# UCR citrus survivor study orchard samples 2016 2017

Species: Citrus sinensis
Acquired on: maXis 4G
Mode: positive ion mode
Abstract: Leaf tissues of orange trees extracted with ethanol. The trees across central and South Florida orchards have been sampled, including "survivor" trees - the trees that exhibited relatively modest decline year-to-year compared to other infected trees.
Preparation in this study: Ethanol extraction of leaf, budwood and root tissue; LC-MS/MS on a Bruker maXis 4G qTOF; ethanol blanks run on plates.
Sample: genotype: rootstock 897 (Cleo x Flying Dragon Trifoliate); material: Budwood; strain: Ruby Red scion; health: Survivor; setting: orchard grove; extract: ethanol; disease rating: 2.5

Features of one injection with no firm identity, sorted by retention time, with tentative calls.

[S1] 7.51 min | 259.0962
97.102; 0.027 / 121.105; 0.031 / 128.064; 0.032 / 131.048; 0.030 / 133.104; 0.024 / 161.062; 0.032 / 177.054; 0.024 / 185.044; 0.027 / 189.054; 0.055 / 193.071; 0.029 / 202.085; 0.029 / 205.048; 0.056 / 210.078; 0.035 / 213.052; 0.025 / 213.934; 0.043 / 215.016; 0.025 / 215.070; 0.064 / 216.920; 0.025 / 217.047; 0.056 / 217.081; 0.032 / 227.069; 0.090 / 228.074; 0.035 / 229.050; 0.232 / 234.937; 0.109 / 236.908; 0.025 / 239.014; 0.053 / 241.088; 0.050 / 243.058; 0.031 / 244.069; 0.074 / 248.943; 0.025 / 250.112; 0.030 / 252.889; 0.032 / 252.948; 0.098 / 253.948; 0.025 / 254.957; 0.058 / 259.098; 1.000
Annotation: Ion formula C15H15O4+; adduct and structure open.

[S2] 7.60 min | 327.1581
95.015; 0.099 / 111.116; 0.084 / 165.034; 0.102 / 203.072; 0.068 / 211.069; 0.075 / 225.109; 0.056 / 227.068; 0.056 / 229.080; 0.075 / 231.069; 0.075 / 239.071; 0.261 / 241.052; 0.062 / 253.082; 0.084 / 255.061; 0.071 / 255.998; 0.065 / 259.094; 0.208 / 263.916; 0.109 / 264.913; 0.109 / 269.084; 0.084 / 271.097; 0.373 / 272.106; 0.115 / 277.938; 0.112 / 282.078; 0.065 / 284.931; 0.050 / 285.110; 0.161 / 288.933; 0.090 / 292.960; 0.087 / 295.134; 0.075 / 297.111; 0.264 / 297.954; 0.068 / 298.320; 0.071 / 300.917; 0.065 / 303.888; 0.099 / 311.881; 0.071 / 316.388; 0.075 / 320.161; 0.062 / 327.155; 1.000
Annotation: Precursor loses CH4O to 295.134, C3H6 to 285.110, C4H8 to 271.097, C5H8 to 259.094. Candidate ion formulas, none certain: C20H23O4+ (48% of fragment height). Top candidate: [M+H]+ of C20H22O4. Under C20H23O4+: peaks explained: 297.111 C18H17O4+, 295.134 C19H19O3+, 285.110 C17H17O4+, 271.097 C16H15O4+, 259.094 C15H15O4+, 239.071 C15H11O3+, 227.068 C14H11O3+, 203.072 C12H11O3+, 111.116 C8H15+.

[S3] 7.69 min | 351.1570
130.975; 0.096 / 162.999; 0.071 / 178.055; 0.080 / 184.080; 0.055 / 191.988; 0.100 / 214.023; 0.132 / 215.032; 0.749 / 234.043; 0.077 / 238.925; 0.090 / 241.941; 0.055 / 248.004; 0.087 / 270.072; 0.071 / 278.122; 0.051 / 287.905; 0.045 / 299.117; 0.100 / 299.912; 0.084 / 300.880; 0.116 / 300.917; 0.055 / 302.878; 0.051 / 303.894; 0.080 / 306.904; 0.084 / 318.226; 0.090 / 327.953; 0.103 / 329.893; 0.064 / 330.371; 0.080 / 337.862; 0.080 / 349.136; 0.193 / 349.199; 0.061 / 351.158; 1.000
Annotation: Likely formula C20H24O4 ([M+Na]+, ion C20H24NaO4+).

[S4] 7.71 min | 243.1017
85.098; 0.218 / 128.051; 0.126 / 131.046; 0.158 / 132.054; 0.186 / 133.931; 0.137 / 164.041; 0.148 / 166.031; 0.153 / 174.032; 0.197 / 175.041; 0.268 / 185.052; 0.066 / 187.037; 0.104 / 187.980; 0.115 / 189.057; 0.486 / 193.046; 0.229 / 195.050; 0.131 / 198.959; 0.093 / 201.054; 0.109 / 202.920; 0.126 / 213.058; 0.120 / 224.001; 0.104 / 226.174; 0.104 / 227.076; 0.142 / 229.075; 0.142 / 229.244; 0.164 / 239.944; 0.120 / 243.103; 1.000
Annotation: Ion formula C15H15O3+; adduct and structure open. A better scan would help confirm this.

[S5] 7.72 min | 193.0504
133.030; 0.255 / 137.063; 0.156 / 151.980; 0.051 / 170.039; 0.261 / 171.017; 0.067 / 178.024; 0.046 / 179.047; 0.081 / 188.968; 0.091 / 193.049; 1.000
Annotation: Likely formula C10H8O4 ([M+H]+, ion C10H9O4+).

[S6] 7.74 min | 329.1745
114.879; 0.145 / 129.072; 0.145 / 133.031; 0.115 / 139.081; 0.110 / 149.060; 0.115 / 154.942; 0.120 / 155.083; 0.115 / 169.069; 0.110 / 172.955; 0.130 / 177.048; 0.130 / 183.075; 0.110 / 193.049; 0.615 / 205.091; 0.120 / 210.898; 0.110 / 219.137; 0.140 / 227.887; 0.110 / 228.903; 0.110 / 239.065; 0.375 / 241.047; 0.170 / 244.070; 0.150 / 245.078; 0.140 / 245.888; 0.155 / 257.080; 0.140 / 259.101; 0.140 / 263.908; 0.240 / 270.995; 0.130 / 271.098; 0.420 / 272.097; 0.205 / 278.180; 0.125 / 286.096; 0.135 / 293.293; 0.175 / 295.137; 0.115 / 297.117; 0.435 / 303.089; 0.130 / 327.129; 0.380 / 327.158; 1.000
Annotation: Tentative composition C20H25O4+. Much of the strong signal is not assigned to this ion.

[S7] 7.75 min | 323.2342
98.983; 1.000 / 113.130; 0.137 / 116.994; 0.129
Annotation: Likely formula C16H35O4P ([M+H]+, ion C16H36O4P+). Class: Organic phosphoric acids and derivatives. A better scan would help confirm this.
Fragment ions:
98.983 H4O4P+
Candidates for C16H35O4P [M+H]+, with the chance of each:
Bis(2-ethylhexyl) phosphate, CCCCC(CC)COP(=O)(O)OCC(CC)CCCC (26%)
none of these (74%)

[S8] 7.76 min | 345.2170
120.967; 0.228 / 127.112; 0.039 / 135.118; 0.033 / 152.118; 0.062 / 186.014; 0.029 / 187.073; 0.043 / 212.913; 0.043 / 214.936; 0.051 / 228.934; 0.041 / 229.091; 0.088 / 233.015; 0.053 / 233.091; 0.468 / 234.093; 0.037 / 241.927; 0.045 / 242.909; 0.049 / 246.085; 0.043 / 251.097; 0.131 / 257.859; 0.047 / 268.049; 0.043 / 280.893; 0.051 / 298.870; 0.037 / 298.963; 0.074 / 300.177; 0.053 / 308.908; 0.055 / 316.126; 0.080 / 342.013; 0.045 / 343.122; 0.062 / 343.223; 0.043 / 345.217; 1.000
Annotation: Tentatively Bis(2-ethylhexyl) phosphate, CCCCC(CC)COP(=O)(O)OCC(CC)CCCC (C16H35O4P, [M+Na]+).

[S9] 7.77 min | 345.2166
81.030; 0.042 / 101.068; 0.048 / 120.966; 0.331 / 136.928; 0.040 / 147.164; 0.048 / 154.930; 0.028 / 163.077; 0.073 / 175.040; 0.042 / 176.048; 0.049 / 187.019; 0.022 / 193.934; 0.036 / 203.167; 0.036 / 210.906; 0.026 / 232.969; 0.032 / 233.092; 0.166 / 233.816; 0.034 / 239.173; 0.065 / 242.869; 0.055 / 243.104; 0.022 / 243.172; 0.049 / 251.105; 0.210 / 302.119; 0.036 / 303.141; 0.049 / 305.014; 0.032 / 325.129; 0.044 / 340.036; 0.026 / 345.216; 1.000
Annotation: Tentative composition C16H35NaO4P+.

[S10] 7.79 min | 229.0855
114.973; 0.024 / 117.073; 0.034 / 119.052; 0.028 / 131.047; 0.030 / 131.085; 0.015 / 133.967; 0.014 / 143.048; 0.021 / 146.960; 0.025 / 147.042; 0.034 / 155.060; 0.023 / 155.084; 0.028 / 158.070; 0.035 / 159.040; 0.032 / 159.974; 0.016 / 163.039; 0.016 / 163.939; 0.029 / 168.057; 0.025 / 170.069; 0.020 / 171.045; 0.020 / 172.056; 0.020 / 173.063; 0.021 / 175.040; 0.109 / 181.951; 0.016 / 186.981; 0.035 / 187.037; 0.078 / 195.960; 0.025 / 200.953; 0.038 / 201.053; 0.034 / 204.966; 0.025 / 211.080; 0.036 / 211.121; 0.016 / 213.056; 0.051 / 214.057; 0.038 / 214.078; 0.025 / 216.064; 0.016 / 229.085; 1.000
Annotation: Ion formula C14H13O3+; adduct and structure open.

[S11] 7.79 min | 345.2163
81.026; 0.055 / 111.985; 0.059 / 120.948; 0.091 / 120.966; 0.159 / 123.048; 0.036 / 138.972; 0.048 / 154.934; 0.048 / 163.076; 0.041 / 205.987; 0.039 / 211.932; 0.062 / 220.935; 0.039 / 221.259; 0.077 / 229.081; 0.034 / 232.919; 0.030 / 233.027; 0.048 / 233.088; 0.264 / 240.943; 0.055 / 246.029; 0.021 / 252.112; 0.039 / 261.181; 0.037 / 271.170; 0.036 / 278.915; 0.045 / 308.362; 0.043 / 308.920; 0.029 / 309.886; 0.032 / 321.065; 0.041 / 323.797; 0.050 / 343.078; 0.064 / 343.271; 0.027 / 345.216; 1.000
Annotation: Tentative composition C16H35NaO4P+. A better scan would help confirm this.

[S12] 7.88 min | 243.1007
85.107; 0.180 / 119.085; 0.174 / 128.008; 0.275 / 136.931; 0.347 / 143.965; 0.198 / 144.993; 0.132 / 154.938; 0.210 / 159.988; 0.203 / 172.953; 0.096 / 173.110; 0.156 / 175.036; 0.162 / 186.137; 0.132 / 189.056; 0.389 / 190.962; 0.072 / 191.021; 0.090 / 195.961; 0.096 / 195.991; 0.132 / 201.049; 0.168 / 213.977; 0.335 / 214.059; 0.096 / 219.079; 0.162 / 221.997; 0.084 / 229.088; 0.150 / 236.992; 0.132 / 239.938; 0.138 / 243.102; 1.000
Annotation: Ion formula C15H15O3+; adduct and structure open. A better scan would help confirm this.

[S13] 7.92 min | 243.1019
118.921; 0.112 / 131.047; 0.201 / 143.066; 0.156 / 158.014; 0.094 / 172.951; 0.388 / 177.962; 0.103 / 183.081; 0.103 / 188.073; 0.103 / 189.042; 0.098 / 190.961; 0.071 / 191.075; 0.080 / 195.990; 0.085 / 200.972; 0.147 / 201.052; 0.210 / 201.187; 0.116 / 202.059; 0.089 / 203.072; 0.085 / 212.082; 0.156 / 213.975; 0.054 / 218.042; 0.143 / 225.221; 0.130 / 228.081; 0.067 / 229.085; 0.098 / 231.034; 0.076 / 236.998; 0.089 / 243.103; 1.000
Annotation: Ion formula C15H15O3+; adduct and structure open. A better scan would help confirm this.

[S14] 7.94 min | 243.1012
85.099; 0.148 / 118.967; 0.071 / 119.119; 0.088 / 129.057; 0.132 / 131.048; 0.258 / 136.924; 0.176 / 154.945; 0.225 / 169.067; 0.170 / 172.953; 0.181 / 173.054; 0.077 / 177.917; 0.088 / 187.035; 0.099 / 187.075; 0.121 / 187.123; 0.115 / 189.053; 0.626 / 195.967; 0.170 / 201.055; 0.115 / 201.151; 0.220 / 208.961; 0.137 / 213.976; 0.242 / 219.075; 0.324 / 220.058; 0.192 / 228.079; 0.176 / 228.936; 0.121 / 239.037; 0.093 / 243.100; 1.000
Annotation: Tentative composition C15H15O3+.

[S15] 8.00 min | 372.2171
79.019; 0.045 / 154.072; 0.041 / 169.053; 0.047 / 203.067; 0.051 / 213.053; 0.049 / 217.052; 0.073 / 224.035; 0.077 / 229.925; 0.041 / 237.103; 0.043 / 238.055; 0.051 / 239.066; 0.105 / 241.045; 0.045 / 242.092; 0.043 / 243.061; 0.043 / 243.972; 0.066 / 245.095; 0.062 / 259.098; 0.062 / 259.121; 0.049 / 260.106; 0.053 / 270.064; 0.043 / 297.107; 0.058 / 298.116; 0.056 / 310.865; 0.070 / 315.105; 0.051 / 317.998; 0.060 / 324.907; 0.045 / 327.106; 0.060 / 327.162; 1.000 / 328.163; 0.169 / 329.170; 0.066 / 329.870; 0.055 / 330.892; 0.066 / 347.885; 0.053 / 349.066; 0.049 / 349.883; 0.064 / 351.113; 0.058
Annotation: Tentative composition C22H30NO4+. A better scan would help confirm this.
